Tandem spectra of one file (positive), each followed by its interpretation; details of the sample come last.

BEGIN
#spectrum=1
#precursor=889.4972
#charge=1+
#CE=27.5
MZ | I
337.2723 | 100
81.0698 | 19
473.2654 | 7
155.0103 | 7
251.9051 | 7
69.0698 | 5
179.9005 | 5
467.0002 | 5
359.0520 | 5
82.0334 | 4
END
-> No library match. No formula scored well. Low-mass fragments fit 81.0698 C6H9+, 69.0698 C5H9+. It comes off at 9.8 min.

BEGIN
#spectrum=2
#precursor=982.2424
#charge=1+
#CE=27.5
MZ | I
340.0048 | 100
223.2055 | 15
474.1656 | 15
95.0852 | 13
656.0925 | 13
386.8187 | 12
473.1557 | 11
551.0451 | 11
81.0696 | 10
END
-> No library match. No formula scored well. Low-mass fragments fit 95.0852 C7H11+, 81.0696 C6H9+. It comes off at 9.4 min.

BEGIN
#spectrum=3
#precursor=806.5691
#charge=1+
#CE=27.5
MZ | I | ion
184.0730 | 100 | 
86.0964 | 4 | C5H12N+
END
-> Composition C46H81NO8P+; not identified further. It comes off at 8.7 min.

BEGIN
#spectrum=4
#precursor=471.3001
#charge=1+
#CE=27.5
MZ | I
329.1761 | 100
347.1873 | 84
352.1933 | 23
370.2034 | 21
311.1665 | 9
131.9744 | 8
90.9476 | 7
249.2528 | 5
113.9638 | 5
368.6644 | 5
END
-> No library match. Formula candidates: C31H39N2O2+ 0.61. The first would be C31H38N2O2 as [M+H]+. It comes off at 10.2 min.

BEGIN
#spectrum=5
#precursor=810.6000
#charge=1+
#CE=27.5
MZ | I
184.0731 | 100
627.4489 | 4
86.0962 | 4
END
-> Ion C46H85NO8P+, likely [M+H]+ of C46H84NO8P; structure open. Class: Glycerophospholipids. It comes off at 10.2 min.

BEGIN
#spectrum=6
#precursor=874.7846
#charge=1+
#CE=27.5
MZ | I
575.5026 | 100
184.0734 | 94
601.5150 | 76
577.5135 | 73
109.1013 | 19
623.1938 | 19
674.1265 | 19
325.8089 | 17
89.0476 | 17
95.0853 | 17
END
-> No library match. No formula scored well. Low-mass fragments fit 109.1013 C8H13+, 95.0853 C7H11+. It comes off at 10.8 min.

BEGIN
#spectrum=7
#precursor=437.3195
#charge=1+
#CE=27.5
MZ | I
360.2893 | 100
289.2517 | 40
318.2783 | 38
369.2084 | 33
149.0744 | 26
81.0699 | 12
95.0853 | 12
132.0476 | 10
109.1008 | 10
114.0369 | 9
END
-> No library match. Formula candidates: C25H45N2O2S+ 0.15. Low-mass fragments fit 109.1008 C8H13+, 95.0853 C7H11+, 81.0699 C6H9+. It comes off at 8.6 min.

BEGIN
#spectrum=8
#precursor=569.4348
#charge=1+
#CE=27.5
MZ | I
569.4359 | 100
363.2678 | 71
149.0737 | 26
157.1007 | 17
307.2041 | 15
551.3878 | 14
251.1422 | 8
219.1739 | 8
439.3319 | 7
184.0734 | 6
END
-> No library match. No formula scored well. Low-mass fragments fit 157.1007 C12H13+. It comes off at 9.5 min.

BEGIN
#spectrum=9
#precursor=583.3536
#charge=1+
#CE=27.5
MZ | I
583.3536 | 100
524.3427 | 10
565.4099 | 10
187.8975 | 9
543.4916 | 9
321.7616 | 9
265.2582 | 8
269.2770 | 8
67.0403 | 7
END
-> Composition C29H56KN2O5S+; not identified further. Another ion of the same compound would help confirm this. It comes off at 10.8 min.

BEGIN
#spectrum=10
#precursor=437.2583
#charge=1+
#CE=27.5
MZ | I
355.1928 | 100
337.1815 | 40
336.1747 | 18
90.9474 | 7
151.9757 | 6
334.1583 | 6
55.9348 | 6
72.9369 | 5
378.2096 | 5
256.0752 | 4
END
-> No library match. Formula candidates: C30H33N2O+ 0.79. The first would be C30H32N2O as [M+H]+. Assuming C30H33N2O+: peaks explained: 336.1747 C25H22N+, 334.1583 C25H20N+. It comes off at 10.4 min.

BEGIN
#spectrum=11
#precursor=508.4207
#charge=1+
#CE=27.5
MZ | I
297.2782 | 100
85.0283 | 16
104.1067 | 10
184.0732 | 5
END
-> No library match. Formula candidates: C27H58NO7+ 0.25. Low-mass fragments fit 104.1067 C5H14NO+, 85.0283 C4H5O2+. It comes off at 9.0 min.

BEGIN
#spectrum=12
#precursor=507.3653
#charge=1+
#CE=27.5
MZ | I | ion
507.3640 | 100 | C28H52NaO6+ (precursor)
195.0987 | 20 | C9H16NaO3+
251.1254 | 5 | C12H20NaO4+
313.2743 | 4 | C19H37O3+
98.0962 | 3 | 
90.9852 | 3 | 
283.9292 | 3 | 
52.0608 | 2 | 
53.0676 | 2 | 
END
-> Ion formula probably C28H52NaO6+. It comes off at 9.7 min.

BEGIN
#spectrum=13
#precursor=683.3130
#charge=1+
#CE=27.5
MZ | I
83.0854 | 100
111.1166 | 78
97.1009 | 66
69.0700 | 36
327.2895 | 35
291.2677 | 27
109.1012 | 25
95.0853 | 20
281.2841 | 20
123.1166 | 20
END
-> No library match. No formula scored well. Low-mass fragments fit 123.1166 C9H15+, 111.1166 C8H15+, 109.1012 C8H13+, 97.1009 C7H13+, 95.0853 C7H11+, 83.0854 C6H11+, 69.0700 C5H9+. It comes off at 10.3 min.

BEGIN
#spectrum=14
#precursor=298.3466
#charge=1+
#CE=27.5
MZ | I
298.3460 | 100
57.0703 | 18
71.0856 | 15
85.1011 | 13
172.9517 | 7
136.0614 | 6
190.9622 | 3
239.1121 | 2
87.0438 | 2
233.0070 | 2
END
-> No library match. Formula candidates: C20H44N+ 0.65. Assuming C20H44N+: main product ions: 85.1011 C6H13+, 71.0856 C5H11+, 57.0703 C4H9+. It comes off at 8.9 min.

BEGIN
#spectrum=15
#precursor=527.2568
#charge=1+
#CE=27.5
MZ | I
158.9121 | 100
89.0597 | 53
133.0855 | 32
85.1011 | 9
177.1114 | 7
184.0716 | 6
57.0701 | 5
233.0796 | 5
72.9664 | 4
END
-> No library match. No formula scored well. Low-mass fragments fit 133.0855 C6H13O3+, 89.0597 C4H9O2+, 85.1011 C6H13+. Commonly read as 133.0855 (polyethylene glycol unit), 89.0597 (polyethylene glycol unit), though other structures fit. It comes off at 9.3 min.

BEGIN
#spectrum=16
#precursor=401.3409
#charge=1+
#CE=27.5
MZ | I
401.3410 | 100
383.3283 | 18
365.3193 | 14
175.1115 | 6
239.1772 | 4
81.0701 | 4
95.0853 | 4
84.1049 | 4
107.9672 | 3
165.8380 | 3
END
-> Composition C27H45O2+; not identified further. This scan alone may not settle the call. It comes off at 10.7 min.

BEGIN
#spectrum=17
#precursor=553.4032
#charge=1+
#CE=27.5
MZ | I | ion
553.4028 | 100 | C31H57N2O4S+ (precursor)
261.1259 | 39 | C11H21N2O3S+
159.0582 | 7 | C6H11N2OS+
109.1009 | 5 | C8H13+
153.1003 | 5 | 
81.0697 | 5 | C6H9+
184.0745 | 4 | 
145.8823 | 4 | 
178.0281 | 4 | 
57.0131 | 4 | 
END
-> Ion formula probably C31H57N2O4S+. Another ion of the same compound would help confirm this. It comes off at 10.8 min.

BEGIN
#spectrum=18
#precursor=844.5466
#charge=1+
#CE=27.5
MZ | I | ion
184.0732 | 100 | 
661.4774 | 75 | 
86.0961 | 26 | C5H12N+
146.9817 | 23 | C2H5NaO4P+
69.0334 | 6 | C4H5O+
662.4787 | 6 | 
112.1523 | 4 | 
842.0452 | 4 | 
116.8763 | 3 | 
END
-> Ion formula probably C46H80NNaO9P+. It comes off at 8.8 min.

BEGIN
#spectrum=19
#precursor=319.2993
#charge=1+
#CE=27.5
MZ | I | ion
319.3003 | 100 | C22H39O+ (precursor)
95.0854 | 59 | C7H11+
81.0698 | 50 | C6H9+
109.1012 | 39 | C8H13+
90.9765 | 37 | 
123.1166 | 31 | C9H15+
107.9669 | 17 | 
89.0595 | 14 | 
121.1013 | 14 | C9H13+
97.0646 | 12 | C6H9O+
END
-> Tentatively the lipid FA 22:2 (C22H40O2, [M+H-H2O]+). It comes off at 10.5 min.

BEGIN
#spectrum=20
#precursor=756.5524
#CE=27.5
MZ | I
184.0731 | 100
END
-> Ion C42H79NO8P+, likely [M+H]+ of C42H78NO8P; structure open. It comes off at 10.3 min.

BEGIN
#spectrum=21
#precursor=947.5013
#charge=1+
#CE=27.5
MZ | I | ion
337.2729 | 100 | C21H37O3+
611.2347 | 85 | C24H46NaO12P2+
274.9686 | 58 | C3H10NaO9P2+
256.9579 | 40 | C3H8NaO8P2+
439.2205 | 15 | 
593.2225 | 15 | 
349.0058 | 12 | 
195.0026 | 11 | C3H9NaO6P+
95.0855 | 8 | C7H11+
81.0698 | 8 | C6H9+
END
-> [M+Na]+ of C45H82O15P2; a weak lead is CCCCCC=CCC=CCCCCCCCC(=O)OCC(O)COP(=O)(O)OCC(O)COP(=O)(O)OCC(O)COC(=O)CCCCCCCC=CCC=CCCCCC or something close to it. It comes off at 9.5 min.
Candidates for C45H82O15P2 [M+Na]+, with the chance of each: CCCCCC=CCC=CCCCCCCCC(=O)OCC(O)COP(=O)(O)OCC(O)COP(=O)(O)OCC(O)COC(=O)CCCCCCCC=CCC=CCCCCC 0.62; not listed 0.38

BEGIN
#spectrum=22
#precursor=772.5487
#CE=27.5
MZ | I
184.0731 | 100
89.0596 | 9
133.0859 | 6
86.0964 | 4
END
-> Tentatively the lipid PC 34:3;O (C42H78NO9P, [M+H]+). This scan alone may not settle the call. It comes off at 10.5 min.

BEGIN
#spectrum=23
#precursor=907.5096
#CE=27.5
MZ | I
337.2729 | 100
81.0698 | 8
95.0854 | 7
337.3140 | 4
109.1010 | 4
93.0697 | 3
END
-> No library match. No formula scored well. Low-mass fragments fit 95.0854 C7H11+, 81.0698 C6H9+. It comes off at 9.4 min.

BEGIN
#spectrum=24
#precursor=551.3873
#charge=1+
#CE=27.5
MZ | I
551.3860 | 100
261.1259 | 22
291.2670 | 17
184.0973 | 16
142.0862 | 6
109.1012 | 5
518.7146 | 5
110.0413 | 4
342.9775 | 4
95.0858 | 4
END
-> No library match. No formula scored well. Low-mass fragments fit 142.0862 C7H12NO2+, 109.1012 C8H13+, 95.0858 C7H11+. It comes off at 10.1 min.

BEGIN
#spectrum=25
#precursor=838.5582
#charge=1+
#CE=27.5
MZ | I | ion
184.0731 | 100 | 
86.0963 | 5 | C5H12N+
END
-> [M]+ of C46H81NO10P; a weak lead is PC(MonoMe(11,3)/MonoMe(11,3)), CCCc1cc(C)c(CCCCCCCCCCC(=O)OCC(COP(=O)(O)OCC[N+](C)(C)C)OC(=O)CCCCCCCCCCc2oc(CCC)cc2C)o1 or something close to it. It comes off at 10.1 min.

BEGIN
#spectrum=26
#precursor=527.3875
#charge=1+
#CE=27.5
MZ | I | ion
527.3875 | 100 | C29H55N2O4S+ (precursor)
261.1268 | 28 | 
89.0595 | 19 | 
159.0582 | 11 | C6H11N2OS+
184.0960 | 9 | C9H14NO3+
325.0707 | 5 | 
398.3160 | 5 | C27H42O2+•
173.8952 | 5 | 
58.9836 | 5 | 
98.8582 | 4 | 
END
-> Ion formula probably C29H55N2O4S+. Another ion of the same compound would help confirm this. It comes off at 10.8 min.

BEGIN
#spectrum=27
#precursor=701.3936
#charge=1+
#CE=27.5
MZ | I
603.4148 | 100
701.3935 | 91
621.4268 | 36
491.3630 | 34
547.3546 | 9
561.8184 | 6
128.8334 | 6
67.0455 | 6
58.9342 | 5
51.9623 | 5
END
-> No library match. No formula scored well. Losses from the precursor: HPO3 to 621.4268. It comes off at 9.7 min.

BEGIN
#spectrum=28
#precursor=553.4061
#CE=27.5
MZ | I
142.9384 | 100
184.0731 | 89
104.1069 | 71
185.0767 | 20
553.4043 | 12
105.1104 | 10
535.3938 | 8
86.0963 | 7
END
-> Composition C28H59NO7P+; not identified further. What was isolated is the M+1 isotope of that ion. It comes off at 9.3 min.

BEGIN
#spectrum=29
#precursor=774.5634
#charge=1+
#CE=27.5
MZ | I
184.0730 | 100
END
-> Ion C42H81NO9P+, likely [M+H]+ of C42H80NO9P; structure open. It comes off at 10.8 min.

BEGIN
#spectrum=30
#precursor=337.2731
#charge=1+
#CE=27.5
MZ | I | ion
337.2738 | 100 | C21H37O3+ (precursor)
81.0698 | 57 | C6H9+
95.0854 | 53 | C7H11+
69.0700 | 42 | C5H9+
67.0544 | 36 | C5H7+
109.1010 | 29 | C8H13+
83.0854 | 16 | C6H11+
57.0338 | 15 | C3H5O+
97.1010 | 15 | C7H13+
123.1171 | 14 | C9H15+
END
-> Probably MG 18:2, C21H38O4, as [M+H-H2O]+. It comes off at 9.8 min.

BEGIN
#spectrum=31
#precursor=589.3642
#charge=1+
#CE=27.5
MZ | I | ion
589.3638 | 100 | C31H54N2NaO5S+ (precursor)
459.3025 | 3 | 
245.0979 | 2 | C13H18NaOS+
251.3138 | 1 | 
72.0309 | 1 | 
END
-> Ion C31H54N2NaO5S+, likely [M+Na]+ of C31H54N2O5S; structure open. Another ion of the same compound would help confirm this. It comes off at 8.6 min.

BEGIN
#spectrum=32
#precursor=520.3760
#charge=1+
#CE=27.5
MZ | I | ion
348.3625 | 100 | C24H46N+
184.0732 | 61 | 
366.3721 | 56 | C24H48NO+
520.3761 | 24 | C27H55NO6P+ (precursor)
502.3687 | 22 | 
89.0594 | 14 | 
133.0861 | 11 | 
446.3362 | 9 | 
210.1863 | 9 | 
264.2681 | 8 | C18H34N+
END
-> Probably LPC O-19:2, C27H54NO6P, as [M+H]+. It comes off at 10.5 min.

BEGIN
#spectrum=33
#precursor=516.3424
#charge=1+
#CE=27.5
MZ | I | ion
473.2994 | 100 | C23H47NaO6P+ (C2H5N lost)
176.9922 | 32 | C3H7NaO5P+
102.1277 | 9 | C6H16N+
516.3414 | 8 | C25H52NNaO6P+ (precursor)
195.0031 | 6 | C3H9NaO6P+
455.2903 | 6 | C23H45NaO5P+ (C2H7NO lost)
90.9766 | 3 | 
END
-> Probably LPE O-20:1, C25H52NO6P, as [M+Na]+. It comes off at 10.6 min.

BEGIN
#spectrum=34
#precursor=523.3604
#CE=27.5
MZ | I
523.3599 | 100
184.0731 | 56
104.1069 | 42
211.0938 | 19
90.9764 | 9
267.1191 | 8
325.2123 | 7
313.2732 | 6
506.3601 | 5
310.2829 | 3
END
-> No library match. No formula scored well. Low-mass fragments fit 104.1069 C5H14NO+. Commonly read as 104.1069 (choline), though other structures fit. It comes off at 8.7 min.

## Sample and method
Instrument: Thermo Q Exactive Orbitrap
Run details: run type: pooled QC; method: positive mode; material: Heart; genotype: WT; treatment: High Fat Diet
Study: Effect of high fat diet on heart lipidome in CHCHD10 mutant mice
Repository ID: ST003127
